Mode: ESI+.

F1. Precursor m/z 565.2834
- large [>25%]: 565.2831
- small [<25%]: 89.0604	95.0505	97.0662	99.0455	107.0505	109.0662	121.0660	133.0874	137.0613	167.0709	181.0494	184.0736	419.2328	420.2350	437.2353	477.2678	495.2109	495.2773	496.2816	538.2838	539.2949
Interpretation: Ion C24H46NaO13+, likely [M+Na]+ of C24H46O13; structure open. Another ion of the same compound would help confirm this. Confidence 0.87. Retention 2.8 min.

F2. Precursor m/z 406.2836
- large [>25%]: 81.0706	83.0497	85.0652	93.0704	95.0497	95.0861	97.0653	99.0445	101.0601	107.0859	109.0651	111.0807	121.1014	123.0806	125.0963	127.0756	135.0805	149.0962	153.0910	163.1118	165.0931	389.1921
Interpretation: Low-mass fragments fit 127.0756 C7H11O2+, 109.0651 C7H9O+, 107.0859 C8H11+, 101.0601 C5H9O2+, 99.0445 C5H7O2+, 95.0497 C6H7O+, 93.0704 C7H9+, 83.0497 C5H7O+. No confident formula. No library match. Retention 3.2 min.

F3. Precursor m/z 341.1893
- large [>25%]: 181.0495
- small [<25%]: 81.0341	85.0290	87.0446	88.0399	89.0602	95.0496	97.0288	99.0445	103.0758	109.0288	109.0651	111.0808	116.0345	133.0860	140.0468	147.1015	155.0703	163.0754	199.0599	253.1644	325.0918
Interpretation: Low-mass fragments fit 155.0703 C8H11O3+, 133.0860 C6H13O3+, 116.0345 C4H6NO3+, 103.0758 C5H11O2+, 89.0602 C4H9O2+, 88.0399 C3H6NO2+, 81.0341 C5H5O+. No confident formula. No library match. Retention 2.3 min.

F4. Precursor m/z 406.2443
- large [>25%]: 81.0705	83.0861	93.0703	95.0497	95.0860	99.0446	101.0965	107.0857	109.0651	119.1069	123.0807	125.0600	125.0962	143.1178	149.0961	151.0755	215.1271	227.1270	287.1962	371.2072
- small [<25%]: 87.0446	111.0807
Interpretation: Precursor loses H2O + NH3 to 371.2072. Ion C19H36NO8+, likely [M+NH4]+ of C19H32O8; structure open. A better scan would help confirm this. Confidence 0.74. Retention 3.7 min.

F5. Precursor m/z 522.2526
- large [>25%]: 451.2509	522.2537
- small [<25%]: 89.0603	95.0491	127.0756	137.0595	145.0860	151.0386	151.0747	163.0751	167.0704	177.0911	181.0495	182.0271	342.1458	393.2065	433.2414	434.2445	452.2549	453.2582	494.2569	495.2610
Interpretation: Precursor loses CO to 494.2569. Low-mass fragments fit 145.0860 C7H13O3+. No confident formula. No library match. Retention 2.7 min.

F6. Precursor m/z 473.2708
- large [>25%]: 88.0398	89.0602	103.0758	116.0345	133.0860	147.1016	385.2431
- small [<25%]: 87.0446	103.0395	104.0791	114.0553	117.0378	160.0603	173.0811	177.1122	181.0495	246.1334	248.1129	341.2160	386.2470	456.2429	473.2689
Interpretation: Ion formula probably C20H37N6O7+. This spectrum alone may not be enough to confirm it. Confidence 0.61. Retention 2.6 min.

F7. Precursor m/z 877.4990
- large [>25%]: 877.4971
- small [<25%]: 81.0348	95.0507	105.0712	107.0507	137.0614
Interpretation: Ion formula probably C38H78NaO20+. Another ion of the same compound would help confirm this. Retention 2.8 min.

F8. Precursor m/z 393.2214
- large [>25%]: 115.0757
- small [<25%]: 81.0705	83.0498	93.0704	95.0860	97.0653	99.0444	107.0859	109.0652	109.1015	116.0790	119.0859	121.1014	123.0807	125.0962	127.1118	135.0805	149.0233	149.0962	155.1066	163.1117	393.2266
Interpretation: Low-mass fragments fit 127.1118 C8H15O+, 115.0757 C6H11O2+, 109.0652 C7H9O+, 107.0859 C8H11+, 99.0444 C5H7O2+, 97.0653 C6H9O+, 95.0860 C7H11+, 93.0704 C7H9+. No confident formula. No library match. Retention 3.9 min.

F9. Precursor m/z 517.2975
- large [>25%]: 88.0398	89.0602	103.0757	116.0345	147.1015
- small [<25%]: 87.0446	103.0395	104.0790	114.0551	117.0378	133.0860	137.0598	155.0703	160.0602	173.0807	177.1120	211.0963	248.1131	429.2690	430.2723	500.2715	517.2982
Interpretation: Ion formula probably C22H41N6O8+. This spectrum alone may not be enough to confirm it. Confidence 0.57. Retention 2.7 min.

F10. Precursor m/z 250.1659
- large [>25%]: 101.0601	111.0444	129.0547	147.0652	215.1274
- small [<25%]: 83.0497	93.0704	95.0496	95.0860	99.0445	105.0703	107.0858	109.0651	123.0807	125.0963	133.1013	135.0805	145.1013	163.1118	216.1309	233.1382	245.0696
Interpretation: Fragments: 233.1382 C11H21O5+, 215.1274 C11H19O4+, 147.0652 C6H11O4+, 129.0547 C6H9O3+, 111.0444 C6H7O2+, 101.0601 C5H9O2+. Tentatively neopentyl glycol adipate, CC(C)(CO)COC(=O)CCCCC(=O)O (C11H20O5, [M+NH4]+). Class: Hydroxy acids and derivatives. Confidence 0.59. Retention 2.8 min.
Chance of each structure for C11H20O5 [M+NH4]+: neopentyl glycol adipate, CC(C)(CO)COC(=O)CCCCC(=O)O: 59%; 6-(2-hydroxypentoxy)-6-oxohexanoic acid, CCCC(O)COC(=O)CCCCC(=O)O: 4%; 6-(3-hydroxypentoxy)-6-oxohexanoic acid, CCC(O)CCOC(=O)CCCCC(=O)O: 4%; 6-(5-hydroxypentoxy)-6-oxohexanoic acid, O=C(O)CCCCC(=O)OCCCCCO: 3%; not listed: 30%

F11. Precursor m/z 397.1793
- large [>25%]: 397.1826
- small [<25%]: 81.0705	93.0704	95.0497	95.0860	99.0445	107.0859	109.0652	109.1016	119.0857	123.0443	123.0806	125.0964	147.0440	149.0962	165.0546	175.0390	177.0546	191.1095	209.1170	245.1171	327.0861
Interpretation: Tentative formulas, best first: C27H25O3+ (94% of fragment height). If C27H25O3+: fragments: 245.1171 C15H17O3+, 175.0390 C10H7O3+. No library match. Retention 3.9 min.

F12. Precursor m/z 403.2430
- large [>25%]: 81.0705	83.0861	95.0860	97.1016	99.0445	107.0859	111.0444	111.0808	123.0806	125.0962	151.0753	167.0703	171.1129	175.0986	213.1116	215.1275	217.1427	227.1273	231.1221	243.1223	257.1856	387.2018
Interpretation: Precursor loses C6H10O4 to 257.1856. Low-mass fragments fit 111.0808 C7H11O+, 111.0444 C6H7O2+, 107.0859 C8H11+, 99.0445 C5H7O2+, 97.1016 C7H13+, 95.0860 C7H11+, 83.0861 C6H11+, 81.0705 C6H9+. Tentative formulas, best first: C19H35N2O7+ (95% of fragment height). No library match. Retention 3.5 min.

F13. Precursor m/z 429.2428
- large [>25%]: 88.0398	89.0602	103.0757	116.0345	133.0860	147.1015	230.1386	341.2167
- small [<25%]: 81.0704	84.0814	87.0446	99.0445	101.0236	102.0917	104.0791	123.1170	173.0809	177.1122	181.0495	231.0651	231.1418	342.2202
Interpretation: Low-mass fragments fit 133.0860 C6H13O3+, 123.1170 C9H15+, 116.0345 C4H6NO3+, 103.0757 C5H11O2+, 99.0445 C5H7O2+, 89.0602 C4H9O2+, 88.0398 C3H6NO2+, 87.0446 C4H7O2+. Commonly read as 133.0860 (polyethylene glycol unit), 89.0602 (polyethylene glycol unit), though other structures fit. Tentative formulas, best first: C17H37N2O10+ (92% of fragment height); C21H37N2O5S+ (87% of fragment height). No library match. Retention 2.5 min.

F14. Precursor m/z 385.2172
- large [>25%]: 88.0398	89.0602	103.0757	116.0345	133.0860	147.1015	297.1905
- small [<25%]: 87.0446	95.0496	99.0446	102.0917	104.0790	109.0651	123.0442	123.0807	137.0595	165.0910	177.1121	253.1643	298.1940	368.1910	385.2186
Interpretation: Low-mass fragments fit 133.0860 C6H13O3+, 116.0345 C4H6NO3+, 103.0757 C5H11O2+, 102.0917 C5H12NO+, 99.0446 C5H7O2+, 89.0602 C4H9O2+, 88.0398 C3H6NO2+, 87.0446 C4H7O2+. Commonly read as 133.0860 (polyethylene glycol unit), 89.0602 (polyethylene glycol unit), though other structures fit. Tentative formulas, best first: C15H33N2O9+ (93% of fragment height). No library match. Retention 2.4 min.

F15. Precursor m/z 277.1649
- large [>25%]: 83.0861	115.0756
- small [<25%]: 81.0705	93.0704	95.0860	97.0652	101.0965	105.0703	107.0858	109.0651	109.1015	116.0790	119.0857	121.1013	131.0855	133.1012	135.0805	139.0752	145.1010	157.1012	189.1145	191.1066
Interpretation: Ion C13H25O6+, likely [M+H]+ of C13H24O6; structure open. Confidence 0.84. Retention 3.4 min.

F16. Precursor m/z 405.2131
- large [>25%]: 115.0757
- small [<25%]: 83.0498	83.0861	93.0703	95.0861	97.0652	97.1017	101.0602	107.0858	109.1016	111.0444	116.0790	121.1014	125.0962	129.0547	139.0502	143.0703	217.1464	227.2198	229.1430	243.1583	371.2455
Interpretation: Low-mass fragments fit 139.0502 C6H7N2O2+, 115.0757 C6H11O2+, 97.0652 C6H9O+, 83.0861 C6H11+. Tentative formulas, best first: C19H33O9+ (77% of fragment height). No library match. Retention 4.2 min.

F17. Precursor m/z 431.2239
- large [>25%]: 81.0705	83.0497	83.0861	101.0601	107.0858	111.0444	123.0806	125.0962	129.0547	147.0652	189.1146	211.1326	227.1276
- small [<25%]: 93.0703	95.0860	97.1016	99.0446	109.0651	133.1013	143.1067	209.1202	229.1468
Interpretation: Low-mass fragments fit 129.0547 C6H9O3+, 111.0444 C6H7O2+, 107.0858 C8H11+, 101.0601 C5H9O2+, 95.0860 C7H11+, 83.0861 C6H11+, 83.0497 C5H7O+, 81.0705 C6H9+. Tentative formulas, best first: C25H35O4S+ (96% of fragment height). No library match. Retention 3.7 min.

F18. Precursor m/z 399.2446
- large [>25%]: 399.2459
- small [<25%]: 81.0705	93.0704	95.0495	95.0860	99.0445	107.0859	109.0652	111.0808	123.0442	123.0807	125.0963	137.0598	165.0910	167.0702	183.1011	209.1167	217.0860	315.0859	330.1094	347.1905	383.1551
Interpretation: Low-mass fragments fit 123.0442 C7H7O2+, 109.0652 C7H9O+, 107.0859 C8H11+, 99.0445 C5H7O2+, 95.0860 C7H11+, 95.0495 C6H7O+, 93.0704 C7H9+, 81.0705 C6H9+. No confident formula. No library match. Retention 3.6 min.

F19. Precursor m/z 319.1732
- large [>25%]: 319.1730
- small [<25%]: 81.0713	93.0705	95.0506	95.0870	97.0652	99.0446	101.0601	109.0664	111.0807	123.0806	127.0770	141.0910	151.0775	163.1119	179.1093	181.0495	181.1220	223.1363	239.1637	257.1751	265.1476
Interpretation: Ion formula C13H28NaO7+; adduct and structure open. Another ion of the same compound would help confirm this. Retention 2.1 min.

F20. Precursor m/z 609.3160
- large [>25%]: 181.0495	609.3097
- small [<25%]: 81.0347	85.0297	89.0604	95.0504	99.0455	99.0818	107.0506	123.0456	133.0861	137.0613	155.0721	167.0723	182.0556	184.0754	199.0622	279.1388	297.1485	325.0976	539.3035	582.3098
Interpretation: Low-mass fragments fit 133.0861 C6H13O3+, 89.0604 C4H9O2+. Commonly read as 89.0604 (polyethylene glycol unit), though other structures fit. No confident formula. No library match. Retention 2.9 min.

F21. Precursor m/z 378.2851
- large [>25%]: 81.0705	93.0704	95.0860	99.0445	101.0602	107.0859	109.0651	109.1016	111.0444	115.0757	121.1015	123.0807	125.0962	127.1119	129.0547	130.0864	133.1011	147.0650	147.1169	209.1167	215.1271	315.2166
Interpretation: Low-mass fragments fit 130.0864 C6H12NO2+, 129.0547 C6H9O3+, 115.0757 C6H11O2+, 109.0651 C7H9O+, 107.0859 C8H11+, 99.0445 C5H7O2+, 95.0860 C7H11+, 93.0704 C7H9+. Tentative formulas, best first: C19H40NO6+ (90% of fragment height). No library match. Retention 3.9 min.

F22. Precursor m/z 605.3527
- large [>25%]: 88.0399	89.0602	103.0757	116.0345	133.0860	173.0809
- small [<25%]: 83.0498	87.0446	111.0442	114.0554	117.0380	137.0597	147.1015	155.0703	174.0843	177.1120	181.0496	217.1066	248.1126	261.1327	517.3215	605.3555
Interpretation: Low-mass fragments fit 133.0860 C6H13O3+, 116.0345 C4H6NO3+, 111.0442 C6H7O2+, 103.0757 C5H11O2+, 89.0602 C4H9O2+, 88.0399 C3H6NO2+, 87.0446 C4H7O2+. Commonly read as 133.0860 (polyethylene glycol unit), 89.0602 (polyethylene glycol unit), though other structures fit. No confident formula. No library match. Retention 2.9 min.

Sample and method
Listed for the study as a whole: Homo sapiens, environmental samples
Acquired on: Orbitrap (Q-Exactive)
Preparation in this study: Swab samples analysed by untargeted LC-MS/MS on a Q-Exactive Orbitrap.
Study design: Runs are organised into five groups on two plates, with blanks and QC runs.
Sample metadata: material: swab
